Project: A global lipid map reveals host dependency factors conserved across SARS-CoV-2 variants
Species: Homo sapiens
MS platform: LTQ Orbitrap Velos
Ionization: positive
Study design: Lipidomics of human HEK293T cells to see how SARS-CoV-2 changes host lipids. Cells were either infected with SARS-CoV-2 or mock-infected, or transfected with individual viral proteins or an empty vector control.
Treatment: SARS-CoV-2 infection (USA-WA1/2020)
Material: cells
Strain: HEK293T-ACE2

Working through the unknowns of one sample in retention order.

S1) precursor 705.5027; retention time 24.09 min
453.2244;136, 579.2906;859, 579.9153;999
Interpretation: Best ion formula, uncertain: C45H70O4P+. A better scan would help confirm this. Some main peaks are unassigned, so the spectrum may be mixed.

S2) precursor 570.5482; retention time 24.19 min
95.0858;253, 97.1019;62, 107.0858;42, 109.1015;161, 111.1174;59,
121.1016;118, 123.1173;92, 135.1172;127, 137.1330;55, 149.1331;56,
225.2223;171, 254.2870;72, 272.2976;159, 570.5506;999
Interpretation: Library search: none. Candidate ion formulas, none certain: C35H72NO4+ (79% of fragment height). Fragments with one fitting formula: 149.1331 C11H17+, 137.1330 C10H17+, 135.1172 C10H15+, 123.1173 C9H15+, 121.1016 C9H13+, 111.1174 C8H15+, 109.1015 C8H13+, 107.0858 C8H11+, 97.1019 C7H13+, 95.0858 C7H11+.

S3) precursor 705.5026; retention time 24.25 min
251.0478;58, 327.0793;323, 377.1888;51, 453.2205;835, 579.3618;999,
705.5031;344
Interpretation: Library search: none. Candidate ion formulas, none certain: C45H70O4P+ (100% of fragment height).
